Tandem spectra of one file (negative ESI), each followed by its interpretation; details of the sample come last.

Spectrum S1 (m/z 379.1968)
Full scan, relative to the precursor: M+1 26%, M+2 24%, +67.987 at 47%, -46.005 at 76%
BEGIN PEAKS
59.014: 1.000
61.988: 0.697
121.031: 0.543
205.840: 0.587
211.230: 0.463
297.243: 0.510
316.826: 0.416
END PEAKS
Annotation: Tentative composition C17H31O9-. This scan alone may not settle the call. Some main peaks are unassigned, so the spectrum may be mixed. Eluted at 12.3 min. CE 30.

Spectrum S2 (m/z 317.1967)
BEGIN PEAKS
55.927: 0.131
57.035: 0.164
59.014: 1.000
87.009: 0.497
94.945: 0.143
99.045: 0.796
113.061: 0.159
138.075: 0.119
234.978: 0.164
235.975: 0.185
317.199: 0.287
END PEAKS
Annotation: Tentative composition C16H29O6-. (p = 0.61) The spectrum may be mixed. Eluted at 12.3 min. CE 30.
Peak assignments: m/z 57.035 C3H5O- | m/z 59.014 C2H3O2- | m/z 87.009 C3H3O3- | m/z 99.045 C5H7O2- | m/z 113.061 C6H9O2- | m/z 317.199 C16H29O6- precursor

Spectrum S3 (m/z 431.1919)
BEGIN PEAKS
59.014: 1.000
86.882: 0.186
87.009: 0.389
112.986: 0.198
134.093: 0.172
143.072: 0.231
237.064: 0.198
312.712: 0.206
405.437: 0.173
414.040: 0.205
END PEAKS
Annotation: Tentative composition C20H31O10-. This scan alone may not settle the call. (p = 0.85) The spectrum may be mixed. Eluted at 12.2 min. CE 30.
Peak assignments: m/z 59.014 C2H3O2- | m/z 87.009 C3H3O3- | m/z 143.072 C7H11O3-

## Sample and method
Source: Caenorhabditis elegans
Instrument: Thermo Orbitrap ID-X Tribrid
Study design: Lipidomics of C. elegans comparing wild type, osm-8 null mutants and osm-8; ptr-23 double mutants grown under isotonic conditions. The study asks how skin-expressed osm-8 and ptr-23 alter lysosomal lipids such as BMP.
Method: negative mode lipidomics, C18
Material: whole worms (day 1 adults)
Medium: NGM plates with OP50, 51 mM NaCl
Genotype: osm-8(dr170) mutant
Time: day 1 adult
Study: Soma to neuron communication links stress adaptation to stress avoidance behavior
